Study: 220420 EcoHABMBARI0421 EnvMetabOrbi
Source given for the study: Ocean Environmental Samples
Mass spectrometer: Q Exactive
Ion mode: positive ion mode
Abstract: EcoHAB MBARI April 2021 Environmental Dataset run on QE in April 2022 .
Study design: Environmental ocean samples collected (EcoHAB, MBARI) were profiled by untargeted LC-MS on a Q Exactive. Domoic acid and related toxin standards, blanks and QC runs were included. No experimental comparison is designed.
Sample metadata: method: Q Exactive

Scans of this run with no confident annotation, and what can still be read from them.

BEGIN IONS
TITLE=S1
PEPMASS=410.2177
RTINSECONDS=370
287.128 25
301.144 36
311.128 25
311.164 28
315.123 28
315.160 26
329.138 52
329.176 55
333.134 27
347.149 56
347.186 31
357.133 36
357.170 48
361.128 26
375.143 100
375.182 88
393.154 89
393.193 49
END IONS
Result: Likely formula C21H28O7 ([M+NH4]+, ion C21H32NO7+). (p = 0.98).
Annotated peaks: 301.144 = C18H21O4+ | 311.128 = C19H19O4+ (C2H13NO3 lost) | 311.164 = C20H23O3+ (CH9NO4 lost) | 315.123 = C18H19O5+ (C3H13NO2 lost) | 315.160 = C19H23O4+ (C2H9NO3 lost) | 329.138 = C19H21O5+ (C2H11NO2 lost) | 329.176 = C20H25O4+ (CH7NO3 lost) | 333.134 = C18H21O6+ (C3H11NO lost) | 347.149 = C19H23O6+ (C2H9NO lost) | 347.186 = C20H27O5+ (CH5NO2 lost) | 357.170 = C21H25O5+ (2 H2O + NH3 lost)

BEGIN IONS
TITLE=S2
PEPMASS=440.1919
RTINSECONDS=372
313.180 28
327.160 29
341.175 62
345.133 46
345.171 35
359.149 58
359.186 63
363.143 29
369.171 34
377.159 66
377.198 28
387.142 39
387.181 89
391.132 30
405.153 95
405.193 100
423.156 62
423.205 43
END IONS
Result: Likely formula C21H26O9 ([M+NH4]+, ion C21H30NO9+). (p = 0.94).
Annotated peaks: 313.180 = C20H25O3+ | 327.160 = C20H23O4+ | 345.133 = C19H21O6+ (C2H9NO3 lost) | 345.171 = C20H25O5+ (CH5NO4 lost) | 359.149 = C20H23O6+ (CH7NO3 lost) | 377.159 = C20H25O7+ (CH5NO2 lost)

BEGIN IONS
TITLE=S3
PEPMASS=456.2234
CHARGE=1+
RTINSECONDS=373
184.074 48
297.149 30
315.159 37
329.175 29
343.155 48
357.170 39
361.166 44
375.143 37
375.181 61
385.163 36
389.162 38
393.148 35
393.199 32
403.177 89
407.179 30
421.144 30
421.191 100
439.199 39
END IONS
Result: No formula scored well. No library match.

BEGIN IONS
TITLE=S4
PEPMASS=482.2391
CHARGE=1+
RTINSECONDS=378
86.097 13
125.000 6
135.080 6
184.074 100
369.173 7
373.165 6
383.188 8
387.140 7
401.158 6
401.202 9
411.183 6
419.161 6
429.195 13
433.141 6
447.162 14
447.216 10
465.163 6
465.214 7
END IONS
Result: Small ions: 135.080 C9H11O+, 86.097 C5H12N+. No formula scored well. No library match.

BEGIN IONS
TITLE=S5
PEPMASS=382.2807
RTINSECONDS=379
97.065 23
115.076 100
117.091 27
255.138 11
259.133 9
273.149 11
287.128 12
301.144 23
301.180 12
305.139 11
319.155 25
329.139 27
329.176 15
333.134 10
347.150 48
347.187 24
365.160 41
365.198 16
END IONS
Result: Likely formula C18H36O7 ([M+NH4]+, ion C18H40NO7+). Some main peaks are unassigned, so the spectrum may be mixed.

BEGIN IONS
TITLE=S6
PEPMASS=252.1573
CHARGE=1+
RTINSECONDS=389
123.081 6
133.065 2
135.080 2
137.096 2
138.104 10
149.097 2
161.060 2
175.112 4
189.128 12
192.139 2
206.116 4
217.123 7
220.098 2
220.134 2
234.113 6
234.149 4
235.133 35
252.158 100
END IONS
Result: The ion is C12H23NNaO3+. Another ion of the same compound would help confirm this.

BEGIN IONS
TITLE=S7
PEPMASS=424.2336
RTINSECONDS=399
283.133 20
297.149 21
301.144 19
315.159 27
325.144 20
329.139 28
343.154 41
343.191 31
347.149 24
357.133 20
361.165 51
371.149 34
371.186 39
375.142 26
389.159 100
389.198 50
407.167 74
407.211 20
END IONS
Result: Likely formula C22H30O7 ([M+NH4]+, ion C22H34NO7+). (p = 0.88).
Annotated peaks: 297.149 = C19H21O3+ | 315.159 = C19H23O4+ | 325.144 = C20H21O4+ (C2H13NO3 lost) | 329.139 = C19H21O5+ (C3H13NO2 lost) | 343.154 = C20H23O5+ (C2H11NO2 lost) | 343.191 = C21H27O4+ (CH7NO3 lost) | 347.149 = C19H23O6+ (C3H11NO lost) | 361.165 = C20H25O6+ (C2H9NO lost) | 371.186 = C22H27O5+ (2 H2O + NH3 lost)

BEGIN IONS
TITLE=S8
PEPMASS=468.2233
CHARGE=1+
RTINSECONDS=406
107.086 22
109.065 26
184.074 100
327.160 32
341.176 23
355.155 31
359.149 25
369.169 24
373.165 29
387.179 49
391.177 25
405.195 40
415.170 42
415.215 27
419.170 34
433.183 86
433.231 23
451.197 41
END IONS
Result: Precursor loses NH3 to 451.197. Small ions: 109.065 C7H9O+, 107.086 C8H11+. No formula scored well. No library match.

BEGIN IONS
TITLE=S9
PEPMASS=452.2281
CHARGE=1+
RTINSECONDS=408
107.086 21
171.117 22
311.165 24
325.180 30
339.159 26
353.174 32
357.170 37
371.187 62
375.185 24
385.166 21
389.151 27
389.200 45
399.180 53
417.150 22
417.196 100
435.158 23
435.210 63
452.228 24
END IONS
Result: Likely formula C23H30O8 ([M+NH4]+, ion C23H34NO8+). (p = 0.95).
Annotated peaks: 107.086 = C8H11+ | 171.117 = C13H15+ | 311.165 = C20H23O3+ | 325.180 = C21H25O3+ | 339.159 = C21H23O4+ | 353.174 = C22H25O4+ (CH9NO4 lost) | 357.170 = C21H25O5+ (C2H9NO3 lost) | 371.187 = C22H27O5+ (CH7NO3 lost) | 385.166 = C22H25O6+ (CH9NO2 lost) | 399.180 = C23H27O6+ (2 H2O + NH3 lost) | 452.228 = precursor

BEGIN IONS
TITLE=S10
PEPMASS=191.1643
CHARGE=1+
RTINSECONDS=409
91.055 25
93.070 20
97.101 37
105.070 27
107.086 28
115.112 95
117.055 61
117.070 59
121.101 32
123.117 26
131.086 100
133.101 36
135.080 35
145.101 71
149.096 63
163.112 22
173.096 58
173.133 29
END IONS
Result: Likely formula C10H22O3 ([M+H]+, ion C10H23O3+).

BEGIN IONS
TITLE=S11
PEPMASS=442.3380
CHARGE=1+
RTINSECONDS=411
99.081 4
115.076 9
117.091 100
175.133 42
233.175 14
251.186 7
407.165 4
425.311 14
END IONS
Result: Likely PPG (7), CC(O)COC(C)COC(C)COC(C)COC(C)COC(C)COC(C)CO (C21H44O8, [M+NH4]+). Likely class: Organooxygen compounds. (p = 0.74).
Annotated peaks: 115.076 = C6H11O2+ | 117.091 = C6H13O2+ | 175.133 = C9H19O3+ | 233.175 = C12H25O4+ | 251.186 = C12H27O5+ | 425.311 = C21H45O8+ (NH3 lost)
Possible structures for C21H44O8 [M+NH4]+ (probability): PPG (7), CC(O)COC(C)COC(C)COC(C)COC(C)COC(C)COC(C)CO: 74% | CC(O)COCC(C)OCC(C)OCC(C)OCC(C)OCC(C)OCC(C)O: 4% | none of these: 22%

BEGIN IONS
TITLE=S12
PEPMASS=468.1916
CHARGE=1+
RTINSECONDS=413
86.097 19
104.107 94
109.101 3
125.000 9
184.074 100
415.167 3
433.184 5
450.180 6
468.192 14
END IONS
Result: Ranked ion formulas (unconfirmed): C19H36NO8P2+ 0.73; C24H32NNaO5P+ 0.10. If right, neutral C19H35NO8P2, [M+H]+. Under C19H36NO8P2+: assigned ions: 450.180 C19H34NO7P2+, 184.074 C5H15NO4P+, 125.000 C2H6O4P+, 104.107 C5H14NO+, 86.097 C5H12N+. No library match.

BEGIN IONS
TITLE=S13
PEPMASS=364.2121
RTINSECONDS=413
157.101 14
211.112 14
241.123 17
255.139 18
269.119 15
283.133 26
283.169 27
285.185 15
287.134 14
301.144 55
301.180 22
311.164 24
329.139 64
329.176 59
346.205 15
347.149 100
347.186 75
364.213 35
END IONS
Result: Likely formula C20H26O5 ([M+NH4]+, ion C20H30NO5+). (p = 0.96).
Annotated peaks: 157.101 = C12H13+ | 255.139 = C17H19O2+ | 283.133 = C18H19O3+ (C2H11NO2 lost) | 283.169 = C19H23O2+ (CH7NO3 lost) | 285.185 = C19H25O2+ (CH5NO3 lost) | 301.144 = C18H21O4+ (C2H9NO lost) | 301.180 = C19H25O3+ (CH5NO2 lost) | 311.164 = C20H23O3+ (2 H2O + NH3 lost) | 329.176 = C20H25O4+ (H2O + NH3 lost) | 347.186 = C20H27O5+ (NH3 lost) | 364.213 = precursor

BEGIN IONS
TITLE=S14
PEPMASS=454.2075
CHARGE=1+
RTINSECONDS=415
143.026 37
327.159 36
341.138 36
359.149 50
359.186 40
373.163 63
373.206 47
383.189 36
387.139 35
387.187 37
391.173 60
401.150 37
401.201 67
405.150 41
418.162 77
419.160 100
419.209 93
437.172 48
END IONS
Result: The ion is C22H32NO9+. (p = 0.99).
Annotated peaks: 327.159 = C20H23O4+ | 341.138 = C20H21O5+ | 359.149 = C20H23O6+ (C2H9NO3 lost) | 359.186 = C21H27O5+ (CH5NO4 lost) | 418.162 = C22H26O8+•

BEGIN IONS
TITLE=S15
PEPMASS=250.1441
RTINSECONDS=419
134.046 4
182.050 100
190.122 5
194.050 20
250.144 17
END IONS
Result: The ion is C14H20NO3+. This scan alone may not settle the call. Some main peaks are unassigned, so the spectrum may be mixed.

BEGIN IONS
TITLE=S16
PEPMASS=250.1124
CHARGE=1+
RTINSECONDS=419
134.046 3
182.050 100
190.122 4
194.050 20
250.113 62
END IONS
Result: Tentatively N-(3-methylbut-2-enyl)-2-methylsulfanyl-7H-purin-6-amine, CSc1nc(NCC=C(C)C)c2[nH]cnc2n1 (C11H15N5S, [M+H]+). (p = 0.60).
Annotated peaks: 182.050 = C6H8N5S+ (C5H8 lost) | 194.050 = C7H8N5S+ (C4H8 lost) | 250.113 = precursor
Possible structures for C11H15N5S [M+H]+ (probability): N-(3-methylbut-2-enyl)-2-methylsulfanyl-7H-purin-6-amine, CSc1nc(NCC=C(C)C)c2[nH]cnc2n1: 60% | none of these: 40%

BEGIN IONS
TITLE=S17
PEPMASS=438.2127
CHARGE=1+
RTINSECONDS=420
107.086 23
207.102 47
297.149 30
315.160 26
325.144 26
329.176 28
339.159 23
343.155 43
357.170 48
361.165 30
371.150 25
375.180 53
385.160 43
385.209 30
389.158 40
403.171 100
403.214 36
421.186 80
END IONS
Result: The ion is C22H32NO8+. (p = 1.00).
Annotated peaks: 107.086 = C8H11+ | 207.102 = C12H15O3+ | 297.149 = C19H21O3+ | 315.160 = C19H23O4+ | 325.144 = C20H21O4+ | 329.176 = C20H25O4+ | 339.159 = C21H23O4+ (CH9NO4 lost) | 343.155 = C20H23O5+ (C2H9NO3 lost) | 357.170 = C21H25O5+ (CH7NO3 lost) | 361.165 = C20H25O6+ (C2H7NO2 lost) | 371.150 = C21H23O6+ (CH9NO2 lost) | 375.180 = C21H27O6+ (CH5NO2 lost) | 385.209 = C19H31NO7+• | 421.186 = C22H29O8+ (NH3 lost)

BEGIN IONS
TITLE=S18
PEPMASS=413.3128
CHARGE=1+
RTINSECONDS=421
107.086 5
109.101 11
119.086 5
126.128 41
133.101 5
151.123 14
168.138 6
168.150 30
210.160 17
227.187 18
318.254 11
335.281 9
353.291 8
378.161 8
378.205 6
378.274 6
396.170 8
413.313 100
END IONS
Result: Best ion formula, uncertain: C21H41N4O4+. (p = 0.79).
Annotated peaks: 107.086 = C8H11+ | 109.101 = C8H13+ | 119.086 = C9H11+ | 126.128 = C8H16N+ | 133.101 = C10H13+ | 151.123 = C9H15N2+ | 168.138 = C10H18NO+ | 168.150 = C9H18N3+ | 210.160 = C11H20N3O+ | 227.187 = C11H23N4O+ | 318.254 = C19H32N3O+ (C2H9NO3 lost) | 335.281 = C19H35N4O+ (C2H6O3 lost) | 353.291 = C19H37N4O2+ (C2H4O2 lost) | 413.313 = precursor

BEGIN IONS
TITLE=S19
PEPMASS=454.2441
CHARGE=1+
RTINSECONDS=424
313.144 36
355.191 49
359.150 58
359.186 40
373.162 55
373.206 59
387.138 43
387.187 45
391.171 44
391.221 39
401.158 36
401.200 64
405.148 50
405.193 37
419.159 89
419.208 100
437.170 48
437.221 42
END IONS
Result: The ion is C23H36NO8+. This scan alone may not settle the call. (p = 0.97).
Annotated peaks: 355.191 = C22H27O4+ (CH9NO4 lost) | 359.150 = C20H23O6+ (C3H13NO2 lost) | 359.186 = C21H27O5+ (C2H9NO3 lost) | 419.208 = C23H31O7+ (H2O + NH3 lost)

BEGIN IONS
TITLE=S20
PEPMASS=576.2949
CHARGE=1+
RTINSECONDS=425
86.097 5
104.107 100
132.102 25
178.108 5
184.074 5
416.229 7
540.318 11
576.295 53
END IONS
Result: Precursor loses HCl to 540.318. Small ions: 132.102 C6H14NO2+, 104.107 C5H14NO+. Commonly read as 104.107 (choline), though other structures fit. No formula scored well. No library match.

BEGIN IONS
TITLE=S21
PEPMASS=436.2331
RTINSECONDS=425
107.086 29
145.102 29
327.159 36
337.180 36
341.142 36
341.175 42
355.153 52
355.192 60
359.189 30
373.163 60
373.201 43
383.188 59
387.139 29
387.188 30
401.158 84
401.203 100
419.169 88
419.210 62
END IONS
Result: Likely formula C23H30O7 ([M+NH4]+, ion C23H34NO7+). (p = 0.91).
Annotated peaks: 107.086 = C8H11+ | 145.102 = C11H13+ | 327.159 = C20H23O4+ | 337.180 = C22H25O3+ (CH9NO4 lost) | 341.175 = C21H25O4+ (C2H9NO3 lost) | 355.153 = C21H23O5+ (C2H11NO2 lost) | 355.192 = C22H27O4+ (CH7NO3 lost) | 373.201 = C22H29O5+ (CH5NO2 lost)

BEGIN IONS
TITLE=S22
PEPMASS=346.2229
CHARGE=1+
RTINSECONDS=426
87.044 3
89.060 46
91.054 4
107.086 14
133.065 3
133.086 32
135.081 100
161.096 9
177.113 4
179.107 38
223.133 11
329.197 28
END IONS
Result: Tentatively Cc1ccc(OCCOCCOCCOCCOCCO)cc1 or a related isomer (C17H28O6, [M+NH4]+). (p = 0.51).
Annotated peaks: 89.060 = C4H9O2+ | 107.086 = C8H11+ | 133.086 = C6H13O3+ | 135.081 = C9H11O+ | 161.096 = C11H13O+ | 177.113 = C8H17O4+ | 179.107 = C11H15O2+ | 329.197 = C17H29O6+ (NH3 lost)
Possible structures for C17H28O6 [M+NH4]+ (probability): Cc1ccc(OCCOCCOCCOCCOCCO)cc1: 33% | Cc1cccc(OCCOCCOCCOCCOCCO)c1 (in silico): 4% | Cc1ccccc1OCCOCCOCCOCCOCCO (in silico): 3% | none of these: 60%

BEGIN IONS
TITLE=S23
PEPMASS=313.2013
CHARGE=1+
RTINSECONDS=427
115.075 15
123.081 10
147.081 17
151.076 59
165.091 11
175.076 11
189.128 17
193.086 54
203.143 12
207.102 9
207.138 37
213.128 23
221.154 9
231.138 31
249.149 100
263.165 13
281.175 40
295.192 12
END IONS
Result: Likely formula C17H28O5 ([M+H]+, ion C17H29O5+). (p = 0.83).
Annotated peaks: 115.075 = C6H11O2+ | 123.081 = C8H11O+ | 147.081 = C10H11O+ | 151.076 = C9H11O2+ | 165.091 = C10H13O2+ | 203.143 = C14H19O+ | 207.138 = C13H19O2+ | 213.128 = C15H17O+ | 221.154 = C14H21O2+ (C3H8O3 lost) | 231.138 = C15H19O2+ (C2H10O3 lost) | 249.149 = C15H21O3+ (C2H8O2 lost) | 263.165 = C16H23O3+ (CH6O2 lost) | 281.175 = C16H25O4+ (CH4O lost) | 295.192 = C17H27O4+ (H2O lost)
Possible structures for C17H28O5 [M+H]+ (probability): Arteether, CCOC1OC2OC3(C)CCC4C(C)CCC(C1C)C24OO3: 11% | methyl 9-(2-methoxy-3,4-dimethyl-5-oxofuran-2-yl)nonanoate, COC(=O)CCCCCCCCC1(OC)OC(=O)C(C)=C1C: 10% | none of these: 79%

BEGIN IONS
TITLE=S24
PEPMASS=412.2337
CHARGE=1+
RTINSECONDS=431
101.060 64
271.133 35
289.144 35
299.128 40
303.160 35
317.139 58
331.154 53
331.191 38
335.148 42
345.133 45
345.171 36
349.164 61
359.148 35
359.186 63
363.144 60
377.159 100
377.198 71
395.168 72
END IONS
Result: The ion is C21H34NO7+. (p = 0.97).
Annotated peaks: 101.060 = C5H9O2+ | 299.128 = C18H19O4+ | 303.160 = C18H23O4+ | 317.139 = C18H21O5+ (C3H13NO2 lost) | 331.154 = C19H23O5+ (C2H11NO2 lost) | 331.191 = C20H27O4+ (CH7NO3 lost) | 335.148 = C18H23O6+ (C3H11NO lost) | 345.171 = C20H25O5+ (CH9NO2 lost) | 349.164 = C19H25O6+ (C2H9NO lost) | 359.186 = C21H27O5+ (2 H2O + NH3 lost) | 377.198 = C21H29O6+ (H2O + NH3 lost)

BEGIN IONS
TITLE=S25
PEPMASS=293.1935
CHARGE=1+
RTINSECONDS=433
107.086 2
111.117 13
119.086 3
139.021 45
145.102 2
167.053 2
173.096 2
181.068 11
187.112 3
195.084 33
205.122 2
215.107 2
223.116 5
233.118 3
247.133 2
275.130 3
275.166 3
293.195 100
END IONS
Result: The ion is C18H29OS+. This scan alone may not settle the call. (p = 0.97).
Annotated peaks: 107.086 = C8H11+ | 111.117 = C8H15+ | 119.086 = C9H11+ | 139.021 = C7H7OS+ | 145.102 = C11H13+ | 167.053 = C9H11OS+ | 173.096 = C12H13O+ | 181.068 = C10H13OS+ | 187.112 = C13H15O+ | 195.084 = C11H15OS+ (C7H14 lost) | 223.116 = C13H19OS+ (C5H10 lost) | 293.195 = precursor
